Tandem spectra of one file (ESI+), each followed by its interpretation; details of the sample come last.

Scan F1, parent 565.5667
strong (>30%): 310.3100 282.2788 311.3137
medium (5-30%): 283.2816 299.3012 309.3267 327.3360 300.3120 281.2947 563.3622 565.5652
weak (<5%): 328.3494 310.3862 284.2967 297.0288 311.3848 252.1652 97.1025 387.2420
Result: [M+H]+ of C36H72N2O2; probably N-[2-(hexadecanoylamino)ethyl]octadecanamide, CCCCCCCCCCCCCCCCCC(=O)NCCNC(=O)CCCCCCCCCCCCCCC or a near isomer. Confidence 0.72. tR 9.0 min.
Peak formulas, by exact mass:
  281.2947 = C18H37N2+
  282.2788 = C18H36NO+
  309.3267 = C20H41N2+
  310.3100 = C20H40NO+
  327.3360 = C20H43N2O+
  565.5652 = precursor
Candidates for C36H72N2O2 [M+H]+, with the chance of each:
  N-[2-(hexadecanoylamino)ethyl]octadecanamide, CCCCCCCCCCCCCCCCCC(=O)NCCNC(=O)CCCCCCCCCCCCCCC (72%)
  other (28%)

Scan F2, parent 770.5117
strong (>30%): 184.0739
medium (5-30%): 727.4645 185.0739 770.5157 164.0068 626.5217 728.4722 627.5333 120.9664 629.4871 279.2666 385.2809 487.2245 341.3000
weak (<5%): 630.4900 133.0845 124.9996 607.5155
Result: Best ion formula, uncertain: C45H73NO7P+. This scan alone may not settle the call. tR 9.1 min.

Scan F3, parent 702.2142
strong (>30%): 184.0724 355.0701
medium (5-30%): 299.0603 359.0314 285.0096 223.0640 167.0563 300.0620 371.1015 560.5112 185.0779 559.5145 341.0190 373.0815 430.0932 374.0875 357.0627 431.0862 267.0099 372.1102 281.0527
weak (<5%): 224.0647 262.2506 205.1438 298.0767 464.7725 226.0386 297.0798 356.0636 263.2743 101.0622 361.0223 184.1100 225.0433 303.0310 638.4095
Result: Reads as siloxane background ion. Confidence 0.95. tR 9.3 min.

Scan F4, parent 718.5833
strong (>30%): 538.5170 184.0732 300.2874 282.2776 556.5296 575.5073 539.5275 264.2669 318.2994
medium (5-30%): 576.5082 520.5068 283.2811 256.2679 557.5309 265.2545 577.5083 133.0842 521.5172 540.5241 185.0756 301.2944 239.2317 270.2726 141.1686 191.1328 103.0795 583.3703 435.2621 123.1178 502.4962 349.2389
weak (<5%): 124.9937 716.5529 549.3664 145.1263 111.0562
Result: Precursor loses C6H10O5 to 556.5296, C6H12O6 to 538.5170. Candidate ion formulas, none certain: C39H81N3O6P+ 0.13. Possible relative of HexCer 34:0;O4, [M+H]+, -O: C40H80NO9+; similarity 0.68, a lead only. tR 9.4 min.

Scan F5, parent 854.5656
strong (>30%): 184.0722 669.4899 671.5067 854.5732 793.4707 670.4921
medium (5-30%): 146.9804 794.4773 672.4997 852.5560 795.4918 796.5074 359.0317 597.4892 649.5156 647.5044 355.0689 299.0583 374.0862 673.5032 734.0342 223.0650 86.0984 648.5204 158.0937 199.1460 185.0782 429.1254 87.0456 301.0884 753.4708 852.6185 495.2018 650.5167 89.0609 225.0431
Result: Best ion formula, uncertain: C48H82NNaO8P+. Class: Glycerophospholipids. Confidence 0.76. tR 9.4 min.
Peak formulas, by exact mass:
  146.9804 = C2H5NaO4P+
  158.0937 = C9H13NNa+
  355.0689 = C17H17NaO5P+
  597.4892 = C39H65O4+
  795.4918 = C45H73NaO8P+ loss of C3H9N
  854.5732 = precursor

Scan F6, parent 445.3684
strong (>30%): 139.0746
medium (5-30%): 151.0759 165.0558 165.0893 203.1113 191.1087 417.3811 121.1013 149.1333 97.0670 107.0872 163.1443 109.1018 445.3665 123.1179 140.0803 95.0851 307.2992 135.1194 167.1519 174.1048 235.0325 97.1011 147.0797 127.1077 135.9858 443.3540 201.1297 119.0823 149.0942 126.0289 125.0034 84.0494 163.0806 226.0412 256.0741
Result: The ion is C29H49O3+. This scan alone may not settle the call. Confidence 0.92. tR 9.4 min.
Peak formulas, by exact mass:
  95.0851 = C7H11+
  97.1011 = C7H13+
  109.1018 = C8H13+
  121.1013 = C9H13+
  139.0746 = C8H11O2+
  147.0797 = C10H11O+
  151.0759 = C9H11O2+
  307.2992 = C21H39O+
  445.3665 = precursor

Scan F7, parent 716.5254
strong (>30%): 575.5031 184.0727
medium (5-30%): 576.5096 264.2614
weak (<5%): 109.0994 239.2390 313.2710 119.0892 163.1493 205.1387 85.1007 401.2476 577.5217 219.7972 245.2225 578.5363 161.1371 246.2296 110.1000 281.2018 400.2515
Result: The ion is C39H75NO8P+. Class: Glycerophospholipids. This scan alone may not settle the call. Confidence 0.91. tR 9.5 min.
Peak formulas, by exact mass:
  184.0727 = C5H15NO4P+
  575.5031 = C37H67O4+
  576.5096 = C33H71NO4P+

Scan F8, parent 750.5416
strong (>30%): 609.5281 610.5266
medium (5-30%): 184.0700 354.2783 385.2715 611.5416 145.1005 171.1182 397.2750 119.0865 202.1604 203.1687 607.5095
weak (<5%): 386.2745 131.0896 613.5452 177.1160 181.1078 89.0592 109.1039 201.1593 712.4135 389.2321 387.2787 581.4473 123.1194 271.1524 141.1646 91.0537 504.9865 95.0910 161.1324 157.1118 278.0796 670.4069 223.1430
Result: The ion is C43H77NO7P+. tR 9.5 min.

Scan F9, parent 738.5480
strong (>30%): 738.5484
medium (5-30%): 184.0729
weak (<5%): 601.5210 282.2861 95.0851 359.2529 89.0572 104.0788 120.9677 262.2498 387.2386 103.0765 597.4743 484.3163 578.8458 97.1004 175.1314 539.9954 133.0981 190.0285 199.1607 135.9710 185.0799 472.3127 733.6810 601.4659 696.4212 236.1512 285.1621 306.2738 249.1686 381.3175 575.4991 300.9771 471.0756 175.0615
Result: Low-mass fragments fit 97.1004 C7H13+, 95.0851 C7H11+. tR 9.5 min.

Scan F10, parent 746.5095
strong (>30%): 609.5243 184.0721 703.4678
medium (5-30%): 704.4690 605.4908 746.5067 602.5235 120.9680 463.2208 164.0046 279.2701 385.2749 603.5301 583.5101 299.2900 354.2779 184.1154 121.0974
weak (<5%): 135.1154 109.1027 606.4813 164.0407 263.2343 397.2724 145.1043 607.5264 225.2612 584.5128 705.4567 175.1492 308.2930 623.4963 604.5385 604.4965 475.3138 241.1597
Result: Best ion formula, uncertain: C41H74NNaO7P+. Class: Glycerophospholipids. This scan alone may not settle the call. Confidence 0.89. tR 9.6 min.
Peak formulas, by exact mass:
  120.9680 = C2H2O4P+
  263.2343 = C16H32NaO+
  354.2779 = C24H36NO+
  463.2208 = C23H37NaO6P+
  603.5301 = C37H72NaO4+
  703.4678 = C39H69NaO7P+ loss of C2H5N
  746.5067 = precursor

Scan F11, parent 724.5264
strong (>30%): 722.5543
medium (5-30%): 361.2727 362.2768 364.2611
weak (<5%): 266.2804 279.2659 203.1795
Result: The ion is C41H75NO7P+. This scan alone may not settle the call. Some main peaks are unassigned, so the spectrum may be mixed. tR 9.7 min.

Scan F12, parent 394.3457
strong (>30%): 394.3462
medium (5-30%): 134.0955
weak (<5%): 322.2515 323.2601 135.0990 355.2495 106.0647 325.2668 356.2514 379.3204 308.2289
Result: [M+H]+ of C28H43N; best candidate, uncertain: DODPA, CC(C)(C)CC(C)(C)c1ccc(Nc2ccc(C(C)(C)CC(C)(C)C)cc2)cc1. Class: Benzene and substituted derivatives. Confidence 0.69. tR 9.7 min.
Peak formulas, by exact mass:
  106.0647 = C7H8N+
  134.0955 = C9H12N+
  322.2515 = C23H32N+ loss of C5H12
  323.2601 = C23H33N+•
  394.3462 = precursor
Candidates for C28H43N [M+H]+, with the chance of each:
  DODPA, CC(C)(C)CC(C)(C)c1ccc(Nc2ccc(C(C)(C)CC(C)(C)C)cc2)cc1 (69%)
  CCCCCC(C)(C)c1ccc(Nc2ccc(C(C)(C)CCCCC)cc2)cc1 (12%)
  CCC(C)(C)C(C)(C)c1ccc(Nc2ccc(C(C)(C)C(C)(C)CC)cc2)cc1 (4%)
  other (15%)

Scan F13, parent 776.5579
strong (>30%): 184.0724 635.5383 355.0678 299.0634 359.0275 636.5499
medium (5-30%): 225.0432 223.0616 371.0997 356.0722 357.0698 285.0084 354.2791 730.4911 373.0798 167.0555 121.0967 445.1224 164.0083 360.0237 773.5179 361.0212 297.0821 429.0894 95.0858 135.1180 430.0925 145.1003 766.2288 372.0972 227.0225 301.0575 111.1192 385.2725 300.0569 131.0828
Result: Best ion formula, uncertain: C45H79NO7P+. tR 9.7 min.

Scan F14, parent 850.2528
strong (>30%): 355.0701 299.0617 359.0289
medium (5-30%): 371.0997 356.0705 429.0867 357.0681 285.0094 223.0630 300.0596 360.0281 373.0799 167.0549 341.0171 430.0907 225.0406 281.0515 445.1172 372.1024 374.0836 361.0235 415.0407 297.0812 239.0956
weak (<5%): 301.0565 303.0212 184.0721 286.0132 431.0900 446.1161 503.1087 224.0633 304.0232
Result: Reads as siloxane background ion. Confidence 0.95. tR 10.1 min.

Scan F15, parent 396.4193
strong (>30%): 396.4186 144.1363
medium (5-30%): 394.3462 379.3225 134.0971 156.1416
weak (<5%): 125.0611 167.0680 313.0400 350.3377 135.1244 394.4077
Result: Best ion formula, uncertain: C26H54NO+. This scan alone may not settle the call. tR 10.1 min.

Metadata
Source: Mus musculus
MS platform: impact
Health: colorectal cancer
Method: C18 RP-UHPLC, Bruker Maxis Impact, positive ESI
Extract: methanol-water (1:1)
Material: caecum tissue
Study: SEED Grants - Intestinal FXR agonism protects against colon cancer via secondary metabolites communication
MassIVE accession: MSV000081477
